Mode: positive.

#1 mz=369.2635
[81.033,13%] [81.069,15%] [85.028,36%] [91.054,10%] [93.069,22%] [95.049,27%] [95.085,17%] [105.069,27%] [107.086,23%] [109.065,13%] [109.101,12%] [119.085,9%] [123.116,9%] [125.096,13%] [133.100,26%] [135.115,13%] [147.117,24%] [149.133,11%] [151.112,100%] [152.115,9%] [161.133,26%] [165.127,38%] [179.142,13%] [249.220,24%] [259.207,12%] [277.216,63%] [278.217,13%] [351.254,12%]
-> Likely the lipid MG 18:3;O (C21H36O5, [M+H]+). Confidence 0.72. tR 6.4 min.
Assigned peaks: 81.033 C5H5O+ | 81.069 C6H9+ | 85.028 C4H5O2+ | 91.054 C7H7+ | 93.069 C7H9+ | 95.049 C6H7O+ | 95.085 C7H11+ | 105.069 C8H9+ | 107.086 C8H11+ | 109.065 C7H9O+ | 109.101 C8H13+ | 119.085 C9H11+ | 123.116 C9H15+ | 125.096 C8H13O+ | 133.100 C10H13+ | 147.117 C11H15+ | 149.133 C11H17+ | 151.112 C10H15O+ | 161.133 C12H17+ | 165.127 C11H17O+ | 249.220 C17H29O+ loss of C4H8O4 | 277.216 C18H29O2+ loss of C3H8O3 | 351.254 C21H35O4+ loss of H2O

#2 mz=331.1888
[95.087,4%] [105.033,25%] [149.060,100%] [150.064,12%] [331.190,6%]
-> Tentatively 2-(2-heptoxyethoxy)ethyl benzoate, CCCCCCCOCCOCCOC(=O)c1ccccc1 (C18H28O4, [M+Na]+). Confidence 0.58. tR 6.4 min.
Chance of each structure for C18H28O4 [M+Na]+: 2-(2-heptoxyethoxy)ethyl benzoate, CCCCCCCOCCOCCOC(=O)c1ccccc1: 58% | other: 42%
Assigned peaks: 105.033 C7H5O+ | 149.060 C9H9O2+ loss of C9H19NaO2 | 331.190 C18H28NaO4+ precursor

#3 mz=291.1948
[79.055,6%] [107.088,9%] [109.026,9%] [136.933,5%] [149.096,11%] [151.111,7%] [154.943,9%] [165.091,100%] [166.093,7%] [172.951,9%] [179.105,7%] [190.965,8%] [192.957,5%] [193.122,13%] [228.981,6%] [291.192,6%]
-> The ion is C18H27O3+. This scan alone may not settle the call. Confidence 0.91. tR 6.5 min.
Assigned peaks: 79.055 C6H7+ | 149.096 C10H13O+ loss of C8H14O2 | 151.111 C10H15O+ loss of C8H12O2 | 165.091 C10H13O2+ loss of C8H14O | 193.122 C12H17O2+ loss of C6H10O | 291.192 C18H27O3+ precursor

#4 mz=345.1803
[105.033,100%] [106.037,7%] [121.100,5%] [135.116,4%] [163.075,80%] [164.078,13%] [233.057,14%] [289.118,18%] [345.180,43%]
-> C15H31NaO5P+; most likely C15H31O5P as [M+Na]+. No structure assigned. This scan alone may not settle the call. Confidence 0.73. tR 6.5 min.
Chance of each structure for C15H31O5P [M+Na]+: butyl 3-dibutoxyphosphorylpropanoate, CCCCOC(=O)CCP(=O)(OCCCC)OCCCC: 33% | butyl 2-dibutoxyphosphorylpropanoate, CCCCOC(=O)C(C)P(=O)(OCCCC)OCCCC: 5% | other: 62%
Assigned peaks: 105.033 C7H5O+ | 163.075 C10H11O2+ loss of C5H20NaO3P | 289.118 C11H23NaO5P+ loss of C4H8 | 345.180 C15H31NaO5P+ precursor

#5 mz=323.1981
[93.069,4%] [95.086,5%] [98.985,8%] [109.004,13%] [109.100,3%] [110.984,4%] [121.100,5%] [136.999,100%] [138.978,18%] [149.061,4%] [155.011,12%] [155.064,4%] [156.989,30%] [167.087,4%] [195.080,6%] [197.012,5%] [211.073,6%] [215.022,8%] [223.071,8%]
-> Tentatively butyl 3-dibutoxyphosphorylpropanoate, CCCCOC(=O)CCP(=O)(OCCCC)OCCCC (C15H31O5P, [M+H]+). This scan alone may not settle the call. Confidence 0.68. tR 6.5 min.
Chance of each structure for C15H31O5P [M+H]+: butyl 3-dibutoxyphosphorylpropanoate, CCCCOC(=O)CCP(=O)(OCCCC)OCCCC: 68% | other: 32%
Assigned peaks: 95.086 C7H11+ | 98.985 H4O4P+ | 110.984 CH4O4P+ | 136.999 C3H6O4P+ loss of C12H26O | 155.011 C3H8O5P+ loss of C12H24 | 211.073 C7H16O5P+ loss of C8H16

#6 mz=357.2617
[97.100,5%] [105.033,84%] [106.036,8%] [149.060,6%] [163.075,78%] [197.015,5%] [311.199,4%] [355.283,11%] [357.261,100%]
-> By mass alone: 97.100 C7H13+. Formula: undetermined. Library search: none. tR 6.6 min.

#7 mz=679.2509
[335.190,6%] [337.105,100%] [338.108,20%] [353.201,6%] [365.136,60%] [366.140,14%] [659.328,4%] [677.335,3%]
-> Candidate ion formulas, none certain: C36H43N2O7S2+ (88% of fragment height); C27H43N4O14S+ (88% of fragment height). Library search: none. tR 6.6 min.

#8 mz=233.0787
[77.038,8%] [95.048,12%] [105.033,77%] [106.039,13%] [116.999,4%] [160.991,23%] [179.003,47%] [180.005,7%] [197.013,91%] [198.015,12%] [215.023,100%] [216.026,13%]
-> The ion is C11H14NaO4+. Another ion of the same compound would help confirm this. Much of the strong signal is not assigned to this ion. tR 6.6 min.

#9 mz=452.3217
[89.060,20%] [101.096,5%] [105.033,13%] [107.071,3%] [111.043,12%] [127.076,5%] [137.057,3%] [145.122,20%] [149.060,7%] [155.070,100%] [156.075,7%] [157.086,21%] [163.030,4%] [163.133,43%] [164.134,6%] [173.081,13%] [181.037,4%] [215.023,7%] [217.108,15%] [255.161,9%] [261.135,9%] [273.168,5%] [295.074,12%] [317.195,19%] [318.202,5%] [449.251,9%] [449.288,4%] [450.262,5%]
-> Tentatively Bis[2-(2-butoxyethoxy)ethyl] hexandioate, CCCCOCCOCCOC(=O)CCCCC(=O)OCCOCCOCCCC (C22H42O8, [M+NH4]+). Confidence 0.66. tR 6.7 min.
Chance of each structure for C22H42O8 [M+NH4]+: Bis[2-(2-butoxyethoxy)ethyl] hexandioate, CCCCOCCOCCOC(=O)CCCCC(=O)OCCOCCOCCCC: 66% | bis[2-[2-(2-methylpropoxy)ethoxy]ethyl] hexanedioate, CC(C)COCCOCCOC(=O)CCCCC(=O)OCCOCCOCC(C)C: 5% | other: 29%
Assigned peaks: 89.060 C4H9O2+ | 101.096 C6H13O+ | 105.033 C7H5O+ | 111.043 C6H7O2+ | 127.076 C7H11O2+ | 145.122 C8H17O2+ | 149.060 C9H9O2+ | 155.070 C8H11O3+ | 157.086 C8H13O3+ | 163.133 C8H19O3+ | 173.081 C8H13O4+

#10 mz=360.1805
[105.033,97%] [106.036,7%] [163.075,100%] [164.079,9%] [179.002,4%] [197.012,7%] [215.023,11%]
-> Tentatively Di(propylene glycol) dibenzoate, CC(COCC(C)OC(=O)c1ccccc1)OC(=O)c1ccccc1 (C20H22O5, [M+NH4]+). Confidence 0.62. tR 6.7 min.
Chance of each structure for C20H22O5 [M+NH4]+: Di(propylene glycol) dibenzoate, CC(COCC(C)OC(=O)c1ccccc1)OC(=O)c1ccccc1: 62% | 2-(2-benzoyloxypropoxy)propyl benzoate, CC(COC(=O)c1ccccc1)OCC(C)OC(=O)c1ccccc1: 14% | 2-(1-benzoyloxypropan-2-yloxy)propyl benzoate, CC(COC(=O)c1ccccc1)OC(C)COC(=O)c1ccccc1: 6% | 3-(3-benzoyloxypropoxy)propyl benzoate, O=C(OCCCOCCCOC(=O)c1ccccc1)c1ccccc1: 4% | other: 14%
Assigned peaks: 105.033 C7H5O+ | 163.075 C10H11O2+ loss of C10H15NO3

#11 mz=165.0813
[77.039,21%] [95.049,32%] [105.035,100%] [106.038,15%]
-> Formula: undetermined. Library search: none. tR 6.8 min.

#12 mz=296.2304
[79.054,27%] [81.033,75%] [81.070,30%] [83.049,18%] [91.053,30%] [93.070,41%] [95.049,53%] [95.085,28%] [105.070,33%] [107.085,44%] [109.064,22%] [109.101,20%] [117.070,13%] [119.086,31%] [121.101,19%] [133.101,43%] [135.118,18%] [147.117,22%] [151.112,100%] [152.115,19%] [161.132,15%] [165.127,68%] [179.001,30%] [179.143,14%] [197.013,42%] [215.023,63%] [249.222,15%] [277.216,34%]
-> Tentatively the lipid FA 18:3;O (C18H30O3, [M+H]+). What was isolated is the M+1 isotope of that ion. Confidence 0.66. tR 6.8 min.

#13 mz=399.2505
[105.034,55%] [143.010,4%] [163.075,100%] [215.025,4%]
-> Tentatively Tri(butoxyethyl)phosphate, CCCCOCCOP(=O)(OCCOCCCC)OCCOCCCC (C18H39O7P, [M+H]+). This scan alone may not settle the call. Confidence 0.70. tR 6.8 min.
Chance of each structure for C18H39O7P [M+H]+: Tri(butoxyethyl)phosphate, CCCCOCCOP(=O)(OCCOCCCC)OCCOCCCC: 75% | tris[1-(2-methylpropoxy)ethyl] phosphate, CC(C)COC(C)OP(=O)(OC(C)OCC(C)C)OC(C)OCC(C)C: 3% | tris[2-(2-methylpropoxy)ethyl] phosphate, CC(C)COCCOP(=O)(OCCOCC(C)C)OCCOCC(C)C: 3% | other: 19%
Assigned peaks: 105.034 C7H5O+ | 163.075 C10H11O2+

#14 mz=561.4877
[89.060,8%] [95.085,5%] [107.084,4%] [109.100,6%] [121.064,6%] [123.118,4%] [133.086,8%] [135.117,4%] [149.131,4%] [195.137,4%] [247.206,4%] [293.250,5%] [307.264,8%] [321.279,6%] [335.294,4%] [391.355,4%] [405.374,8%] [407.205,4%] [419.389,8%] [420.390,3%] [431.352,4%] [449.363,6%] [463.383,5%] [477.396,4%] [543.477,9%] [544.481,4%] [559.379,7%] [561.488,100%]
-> Ion formula probably C36H65O4+. Confidence 0.87. tR 6.8 min.
Assigned peaks: 95.085 C7H11+ | 121.064 C8H9O+ | 123.118 C9H15+ | 135.117 C10H15+ | 149.131 C11H17+ | 247.206 C17H27O+ | 307.264 C20H35O2+ | 321.279 C21H37O2+ | 335.294 C22H39O2+ | 391.355 C26H47O2+ loss of C10H18O2 | 419.389 C28H51O2+ loss of C8H14O2 | 431.352 C28H47O3+ loss of C8H18O | 449.363 C28H49O4+ loss of C8H16 | 543.477 C36H63O3+ loss of H2O | 561.488 C36H65O4+ precursor

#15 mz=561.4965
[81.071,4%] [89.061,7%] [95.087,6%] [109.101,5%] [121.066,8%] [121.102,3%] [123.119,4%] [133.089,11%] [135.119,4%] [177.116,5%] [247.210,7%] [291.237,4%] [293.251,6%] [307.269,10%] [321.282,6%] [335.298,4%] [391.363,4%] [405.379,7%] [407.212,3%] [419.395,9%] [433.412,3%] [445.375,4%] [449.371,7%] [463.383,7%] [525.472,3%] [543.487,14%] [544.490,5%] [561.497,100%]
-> By mass alone: 109.101 C8H13+. Formula: undetermined. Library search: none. tR 6.9 min.

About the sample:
Organism: Homo sapiens
Mass spectrometer: maXis
Preparation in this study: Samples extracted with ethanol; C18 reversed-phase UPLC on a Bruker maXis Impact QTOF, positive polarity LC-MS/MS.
Method: C18 RP-UPLC maXis Impact positive mode
Material: feces
Clinical group: healthy late preterm infant
Accession: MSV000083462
